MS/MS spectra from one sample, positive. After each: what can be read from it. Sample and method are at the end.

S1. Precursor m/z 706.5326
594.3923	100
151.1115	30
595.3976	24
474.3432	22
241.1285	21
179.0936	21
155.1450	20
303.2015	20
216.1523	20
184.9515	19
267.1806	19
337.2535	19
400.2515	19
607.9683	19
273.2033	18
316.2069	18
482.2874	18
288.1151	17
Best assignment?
Formula: undetermined. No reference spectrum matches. Retention 9.7 min.

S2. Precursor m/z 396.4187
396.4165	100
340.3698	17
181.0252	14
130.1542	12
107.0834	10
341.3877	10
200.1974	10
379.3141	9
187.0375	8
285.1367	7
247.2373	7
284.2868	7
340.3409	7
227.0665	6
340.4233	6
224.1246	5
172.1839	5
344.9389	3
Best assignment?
Best ion formula, uncertain: C26H54NO+. This scan alone may not settle the call. Retention 9.8 min.

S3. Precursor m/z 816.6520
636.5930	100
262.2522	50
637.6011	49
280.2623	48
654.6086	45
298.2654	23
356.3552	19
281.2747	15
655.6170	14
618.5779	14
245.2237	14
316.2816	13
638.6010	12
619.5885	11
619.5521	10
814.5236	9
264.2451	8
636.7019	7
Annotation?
Tentatively the lipid HexCer 40:1;O4 (C46H89NO10, [M+H]+). Estimated probability 0.62. Retention 9.9 min.
Peaks:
- 262.2522 C18H32N+
- 280.2623 C18H34NO+
- 316.2816 C18H38NO3+
- 618.5779 C40H76NO3+
- 619.5521 C36H75O7+
- 636.5930 C40H78NO4+

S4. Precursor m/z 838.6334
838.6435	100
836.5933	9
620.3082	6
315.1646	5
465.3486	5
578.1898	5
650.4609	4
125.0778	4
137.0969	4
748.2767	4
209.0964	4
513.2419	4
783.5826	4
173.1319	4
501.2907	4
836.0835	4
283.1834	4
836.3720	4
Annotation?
The ion is C46H89NNaO10+. Another ion of the same compound would help confirm this. Retention 9.9 min.

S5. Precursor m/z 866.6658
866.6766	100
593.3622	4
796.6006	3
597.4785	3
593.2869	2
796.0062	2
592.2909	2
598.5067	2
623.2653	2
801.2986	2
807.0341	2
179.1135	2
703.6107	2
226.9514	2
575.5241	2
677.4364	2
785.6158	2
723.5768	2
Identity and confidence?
The ion is C48H93NNaO10+. Another ion of the same compound would help confirm this. Retention 10.6 min.

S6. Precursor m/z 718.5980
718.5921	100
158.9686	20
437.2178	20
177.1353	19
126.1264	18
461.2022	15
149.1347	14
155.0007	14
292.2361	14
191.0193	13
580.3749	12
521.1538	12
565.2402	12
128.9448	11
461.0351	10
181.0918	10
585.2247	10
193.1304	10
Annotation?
Best ion formula, uncertain: C44H80NO6+. Retention 10.7 min.

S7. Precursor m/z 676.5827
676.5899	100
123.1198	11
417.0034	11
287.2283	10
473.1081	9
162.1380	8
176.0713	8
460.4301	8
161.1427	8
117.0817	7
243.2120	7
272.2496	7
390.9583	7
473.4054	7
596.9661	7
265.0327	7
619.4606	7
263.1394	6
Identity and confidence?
Best ion formula, uncertain: C40H79NNaO5+. Another ion of the same compound would help confirm this. Retention 10.8 min.

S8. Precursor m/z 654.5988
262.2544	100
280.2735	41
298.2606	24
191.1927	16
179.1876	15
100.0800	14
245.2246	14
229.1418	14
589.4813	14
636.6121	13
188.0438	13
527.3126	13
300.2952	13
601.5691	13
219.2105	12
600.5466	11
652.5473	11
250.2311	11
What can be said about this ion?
Tentatively the lipid Cer 40:1;O4 (C40H79NO5, [M+H]+). This scan alone may not settle the call. Estimated probability 0.53. Retention 10.8 min.
Peaks:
- 219.2105 C16H27+
- 229.1418 C12H21O4+
- 245.2246 C18H29+
- 262.2544 C18H32N+

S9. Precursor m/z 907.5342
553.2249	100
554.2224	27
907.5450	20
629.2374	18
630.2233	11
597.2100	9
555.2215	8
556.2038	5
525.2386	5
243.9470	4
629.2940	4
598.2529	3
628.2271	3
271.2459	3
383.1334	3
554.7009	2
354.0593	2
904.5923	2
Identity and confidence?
Best ion formula, uncertain: C55H72N4NaO6+. Likely class: Tetrapyrroles and derivatives. Estimated probability 0.72. Retention 11.5 min.
Peaks:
- 554.2224 C30H33N3NaO6+
- 597.2100 C34H30N4NaO5+
Possible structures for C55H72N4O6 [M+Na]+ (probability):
- 0.23 Pheophytin-b, C=Cc1c(C)c2cc3nc(c4c5[nH]c(cc6nc(cc1[nH]2)C(C=O)=C6CC)c(C)c5C(=O)C4C(=O)OC)C(CCC(=O)OCC=C(C)CCCC(C)CCCC(C)CCCC(C)C)C3C
- 0.04 C=CC1=C(C)C2=NC1=CC1=NC(=CC3=NC4=C(C5=NC(=C2)C(C)C5CC(O)C(=O)OCC=C(C)CCCC(C)CCCC(C)CCCC(C)C)C(C(=O)OC)C(=O)C4=C3C)C(CC)=C1C
- 0.73 not listed

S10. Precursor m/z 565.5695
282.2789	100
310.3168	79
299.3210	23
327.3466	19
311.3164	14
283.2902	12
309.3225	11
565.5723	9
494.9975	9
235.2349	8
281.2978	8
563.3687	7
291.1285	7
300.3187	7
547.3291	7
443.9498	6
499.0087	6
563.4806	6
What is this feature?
Likely N-[2-(hexadecanoylamino)ethyl]octadecanamide, CCCCCCCCCCCCCCCCCC(=O)NCCNC(=O)CCCCCCCCCCCCCCC or a close isomer (C36H72N2O2, [M+H]+). Likely class: Fatty Acyls. This scan alone may not settle the call. Estimated probability 0.74. Retention 11.5 min.
Peaks:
- 282.2789 C18H36NO+
- 565.5723 C36H73N2O2+ precursor
Possible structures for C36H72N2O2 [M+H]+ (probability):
- 0.74 N-[2-(hexadecanoylamino)ethyl]octadecanamide, CCCCCCCCCCCCCCCCCC(=O)NCCNC(=O)CCCCCCCCCCCCCCC
- 0.26 not listed

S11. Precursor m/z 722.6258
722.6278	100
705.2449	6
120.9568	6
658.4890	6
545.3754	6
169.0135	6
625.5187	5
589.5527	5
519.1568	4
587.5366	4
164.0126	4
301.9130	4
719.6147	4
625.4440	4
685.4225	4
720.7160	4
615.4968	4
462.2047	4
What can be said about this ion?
The ion is C42H85NNaO6+. Another ion of the same compound would help confirm this. Retention 11.6 min.

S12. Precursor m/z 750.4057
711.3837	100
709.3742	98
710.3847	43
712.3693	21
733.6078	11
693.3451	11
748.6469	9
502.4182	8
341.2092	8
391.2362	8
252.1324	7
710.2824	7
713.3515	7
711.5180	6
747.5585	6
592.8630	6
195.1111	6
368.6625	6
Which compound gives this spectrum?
Tentative formulas, best first: C39H60NO13+ (score 0.14, explains 64%). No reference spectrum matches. Retention 11.7 min.

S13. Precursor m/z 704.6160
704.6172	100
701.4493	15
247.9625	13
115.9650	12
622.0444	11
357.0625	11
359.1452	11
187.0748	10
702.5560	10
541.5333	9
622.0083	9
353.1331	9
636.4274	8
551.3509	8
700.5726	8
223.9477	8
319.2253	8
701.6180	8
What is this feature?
The ion is C42H83NNaO5+. Another ion of the same compound would help confirm this. Retention 11.8 min.

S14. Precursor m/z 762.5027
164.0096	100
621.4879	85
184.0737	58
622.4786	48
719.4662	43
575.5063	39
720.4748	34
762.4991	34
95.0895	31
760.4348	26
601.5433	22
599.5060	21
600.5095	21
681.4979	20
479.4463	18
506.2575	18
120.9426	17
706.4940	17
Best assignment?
Best ion formula, uncertain: C41H74NNaO8P+. Likely class: Glycerophospholipids. Estimated probability 0.74. Retention 12.2 min.
Peaks:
- 599.5060 C39H67O4+
- 719.4662 C39H69NaO8P+
- 762.4991 C41H74NNaO8P+ precursor

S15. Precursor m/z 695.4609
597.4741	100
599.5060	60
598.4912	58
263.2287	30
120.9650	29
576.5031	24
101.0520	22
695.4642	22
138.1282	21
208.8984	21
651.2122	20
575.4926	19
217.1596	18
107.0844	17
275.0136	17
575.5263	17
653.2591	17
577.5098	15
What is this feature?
Best ion formula, uncertain: C37H69NaO8P+. This scan alone may not settle the call. Retention 12.2 min.

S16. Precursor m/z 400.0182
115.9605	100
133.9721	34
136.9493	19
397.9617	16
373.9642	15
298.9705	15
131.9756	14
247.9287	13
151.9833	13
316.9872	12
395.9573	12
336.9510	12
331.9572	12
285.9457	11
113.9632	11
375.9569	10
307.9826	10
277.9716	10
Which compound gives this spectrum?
Likely inorganic or metal-containing ion. This scan alone may not settle the call. Estimated probability 0.70. Retention 12.8 min.

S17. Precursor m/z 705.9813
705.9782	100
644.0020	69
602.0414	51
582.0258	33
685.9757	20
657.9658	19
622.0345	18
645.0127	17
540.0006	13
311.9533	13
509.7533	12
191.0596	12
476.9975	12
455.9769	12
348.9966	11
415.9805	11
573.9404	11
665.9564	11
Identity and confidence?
Mass differences fit HF to 685.9757, C5H8O4 to 573.9404. Formula: undetermined. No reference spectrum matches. Retention 13.7 min.

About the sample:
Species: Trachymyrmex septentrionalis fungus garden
Acquired on: maXis
Study design: Fungus garden extracts from Trachymyrmex septentrionalis ant colonies were profiled by LC-MS/MS to test an ion identity networking workflow. The design is observational across colonies, with methanol blanks and a standard mix.
Material: fungus garden
Extract: dichloromethane-methanol 2:1
Method: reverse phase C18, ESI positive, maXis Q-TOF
Latitude and longitude as deposited: 34.68 N, 78.60 W
Study: IIN - Fungus-growing T. septentrionalis Gardens Extracts LC-MS/MS
Accession: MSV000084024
